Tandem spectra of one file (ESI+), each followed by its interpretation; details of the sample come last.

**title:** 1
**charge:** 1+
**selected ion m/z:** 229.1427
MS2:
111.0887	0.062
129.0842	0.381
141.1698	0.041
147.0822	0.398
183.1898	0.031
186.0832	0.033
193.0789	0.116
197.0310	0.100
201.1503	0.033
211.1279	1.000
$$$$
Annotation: Best ion formula, uncertain: C12H21O4+. This scan alone may not settle the call. Some main peaks are unassigned, so the spectrum may be mixed. RT = 9.1 min

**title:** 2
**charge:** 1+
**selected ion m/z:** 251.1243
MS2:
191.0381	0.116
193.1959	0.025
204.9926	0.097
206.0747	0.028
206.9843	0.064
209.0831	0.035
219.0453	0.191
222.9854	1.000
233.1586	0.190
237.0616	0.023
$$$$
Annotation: Best ion formula, uncertain: C12H20NaO4+. Another ion of the same compound would help confirm this. Some main peaks are unassigned, so the spectrum may be mixed. RT = 9.2 min

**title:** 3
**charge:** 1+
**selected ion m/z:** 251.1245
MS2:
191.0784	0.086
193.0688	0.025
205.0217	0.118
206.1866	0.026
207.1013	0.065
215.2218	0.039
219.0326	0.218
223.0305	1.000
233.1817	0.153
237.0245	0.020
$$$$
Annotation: Best ion formula, uncertain: C12H20NaO4+. Another ion of the same compound would help confirm this. Some main peaks are unassigned, so the spectrum may be mixed. RT = 9.1 min

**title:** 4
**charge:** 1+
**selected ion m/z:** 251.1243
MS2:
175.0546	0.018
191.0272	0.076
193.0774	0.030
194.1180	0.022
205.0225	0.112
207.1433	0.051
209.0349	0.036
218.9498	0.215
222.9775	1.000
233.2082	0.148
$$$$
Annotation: Composition C12H20NaO4+; not identified further. Another ion of the same compound would help confirm this. Some main peaks are unassigned, so the spectrum may be mixed. RT = 9.1 min

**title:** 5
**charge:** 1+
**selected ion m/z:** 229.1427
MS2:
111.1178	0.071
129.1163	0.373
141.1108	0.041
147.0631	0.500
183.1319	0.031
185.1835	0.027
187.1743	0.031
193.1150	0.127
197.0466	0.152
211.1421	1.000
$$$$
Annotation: Composition C12H21O4+; not identified further. This scan alone may not settle the call. Some main peaks are unassigned, so the spectrum may be mixed. RT = 9.2 min

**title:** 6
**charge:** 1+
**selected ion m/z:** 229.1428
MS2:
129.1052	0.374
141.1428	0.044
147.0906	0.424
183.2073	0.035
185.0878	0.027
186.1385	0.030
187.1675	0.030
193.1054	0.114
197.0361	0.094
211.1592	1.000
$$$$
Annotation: Best ion formula, uncertain: C12H21O4+. This scan alone may not settle the call. Some main peaks are unassigned, so the spectrum may be mixed. RT = 9.1 min

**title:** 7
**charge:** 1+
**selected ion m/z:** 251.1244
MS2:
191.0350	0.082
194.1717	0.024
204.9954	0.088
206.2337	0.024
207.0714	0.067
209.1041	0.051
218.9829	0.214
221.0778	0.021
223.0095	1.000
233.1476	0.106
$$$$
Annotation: Best ion formula, uncertain: C12H20NaO4+. Another ion of the same compound would help confirm this. Some main peaks are unassigned, so the spectrum may be mixed. RT = 9.2 min

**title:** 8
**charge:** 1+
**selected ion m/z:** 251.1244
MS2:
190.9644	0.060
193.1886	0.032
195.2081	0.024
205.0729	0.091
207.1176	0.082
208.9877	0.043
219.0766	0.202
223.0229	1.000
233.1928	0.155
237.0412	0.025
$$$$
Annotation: Composition C12H20NaO4+; not identified further. Another ion of the same compound would help confirm this. Some main peaks are unassigned, so the spectrum may be mixed. RT = 9.1 min

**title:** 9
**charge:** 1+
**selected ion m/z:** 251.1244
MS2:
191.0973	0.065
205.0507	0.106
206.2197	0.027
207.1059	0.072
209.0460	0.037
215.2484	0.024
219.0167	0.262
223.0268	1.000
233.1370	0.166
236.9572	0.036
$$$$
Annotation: Best ion formula, uncertain: C12H20NaO4+. Another ion of the same compound would help confirm this. Some main peaks are unassigned, so the spectrum may be mixed. RT = 9.1 min

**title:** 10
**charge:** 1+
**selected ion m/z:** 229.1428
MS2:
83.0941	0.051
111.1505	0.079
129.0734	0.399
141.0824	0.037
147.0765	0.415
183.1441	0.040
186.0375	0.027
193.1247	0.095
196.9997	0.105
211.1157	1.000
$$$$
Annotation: Composition C12H21O4+; not identified further. This scan alone may not settle the call. Some main peaks are unassigned, so the spectrum may be mixed. RT = 9.1 min

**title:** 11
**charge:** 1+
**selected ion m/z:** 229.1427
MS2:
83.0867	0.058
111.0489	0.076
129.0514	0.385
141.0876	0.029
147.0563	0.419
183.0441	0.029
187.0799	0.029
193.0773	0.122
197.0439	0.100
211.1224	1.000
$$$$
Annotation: Composition C12H21O4+; not identified further. This scan alone may not settle the call. Some main peaks are unassigned, so the spectrum may be mixed. RT = 9.1 min

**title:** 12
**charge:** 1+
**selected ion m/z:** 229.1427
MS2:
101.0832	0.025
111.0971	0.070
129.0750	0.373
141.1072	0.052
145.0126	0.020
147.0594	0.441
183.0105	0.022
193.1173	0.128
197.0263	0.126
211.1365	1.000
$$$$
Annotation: Best ion formula, uncertain: C12H21O4+. This scan alone may not settle the call. Some main peaks are unassigned, so the spectrum may be mixed. RT = 9.1 min

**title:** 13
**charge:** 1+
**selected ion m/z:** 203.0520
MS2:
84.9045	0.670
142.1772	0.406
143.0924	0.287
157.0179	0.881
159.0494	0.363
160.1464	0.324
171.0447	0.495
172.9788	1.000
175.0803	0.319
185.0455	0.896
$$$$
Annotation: Best ion formula, uncertain: C7H8N4NaO2+. Another ion of the same compound would help confirm this. Some main peaks are unassigned, so the spectrum may be mixed. RT = 9.1 min

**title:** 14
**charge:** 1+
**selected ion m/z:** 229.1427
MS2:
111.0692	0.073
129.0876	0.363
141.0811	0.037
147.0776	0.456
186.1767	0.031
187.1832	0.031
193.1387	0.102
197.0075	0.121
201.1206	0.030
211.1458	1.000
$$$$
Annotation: Best ion formula, uncertain: C12H21O4+. This scan alone may not settle the call. Some main peaks are unassigned, so the spectrum may be mixed. RT = 9.1 min

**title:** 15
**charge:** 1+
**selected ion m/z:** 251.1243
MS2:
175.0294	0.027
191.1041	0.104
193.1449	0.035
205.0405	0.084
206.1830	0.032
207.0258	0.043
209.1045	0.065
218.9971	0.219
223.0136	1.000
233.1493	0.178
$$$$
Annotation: Best ion formula, uncertain: C12H20NaO4+. Another ion of the same compound would help confirm this. Some main peaks are unassigned, so the spectrum may be mixed. RT = 9.1 min

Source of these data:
Source: Homo sapiens
Instrument: LTQ Orbitrap Velos (Thermo Scientific)
Sample: material: maternal plasma
Data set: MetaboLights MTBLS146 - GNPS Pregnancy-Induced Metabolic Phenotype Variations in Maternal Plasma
Tags: Homo sapiens
MassIVE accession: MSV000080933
